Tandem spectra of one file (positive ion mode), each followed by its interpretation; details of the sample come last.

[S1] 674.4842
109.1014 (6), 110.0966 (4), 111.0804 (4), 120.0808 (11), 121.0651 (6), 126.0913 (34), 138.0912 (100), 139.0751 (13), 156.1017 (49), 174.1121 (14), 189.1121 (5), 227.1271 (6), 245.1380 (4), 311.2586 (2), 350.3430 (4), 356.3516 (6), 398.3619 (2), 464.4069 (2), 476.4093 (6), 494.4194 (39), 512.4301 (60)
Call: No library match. Formula: undetermined. Fragments with one fitting formula: 156.1017 C8H14NO2+, 138.0912 C8H12NO+, 126.0913 C7H12NO+. Observed at 6.7 min.

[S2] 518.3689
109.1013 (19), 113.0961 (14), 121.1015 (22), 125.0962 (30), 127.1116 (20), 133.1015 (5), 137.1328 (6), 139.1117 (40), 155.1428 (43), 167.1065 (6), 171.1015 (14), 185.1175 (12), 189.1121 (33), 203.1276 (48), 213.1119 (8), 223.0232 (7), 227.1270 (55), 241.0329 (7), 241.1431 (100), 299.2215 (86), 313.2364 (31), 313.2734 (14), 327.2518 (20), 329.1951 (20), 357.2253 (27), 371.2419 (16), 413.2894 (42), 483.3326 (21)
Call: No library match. Formula: undetermined. Fragments with one fitting formula: 155.1428 C10H19O+, 139.1117 C9H15O+, 125.0962 C8H13O+. Observed at 6.7 min.

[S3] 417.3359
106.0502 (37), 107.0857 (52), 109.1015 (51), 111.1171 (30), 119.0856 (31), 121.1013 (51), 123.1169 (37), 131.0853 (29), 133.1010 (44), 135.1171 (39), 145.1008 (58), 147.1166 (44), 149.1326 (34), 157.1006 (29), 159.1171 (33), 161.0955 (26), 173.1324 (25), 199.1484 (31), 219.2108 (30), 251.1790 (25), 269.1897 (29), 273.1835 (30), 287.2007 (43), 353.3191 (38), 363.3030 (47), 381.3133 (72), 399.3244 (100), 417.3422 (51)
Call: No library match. Formula: undetermined. Fragments with one fitting formula: 145.1008 C11H13+, 109.1015 C8H13+, 107.0857 C8H11+. Observed at 6.8 min.

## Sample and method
Organisms in the study include: Homo sapiens, Felis catus
Acquired on: qExactive
Study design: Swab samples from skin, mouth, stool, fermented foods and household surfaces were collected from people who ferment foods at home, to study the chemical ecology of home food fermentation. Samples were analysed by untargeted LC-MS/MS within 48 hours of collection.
Extract: 70% methanol swab extract
Method: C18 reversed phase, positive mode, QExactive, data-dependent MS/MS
Title: Fermentation Festival Samples GNPS
Keywords: Fermentation
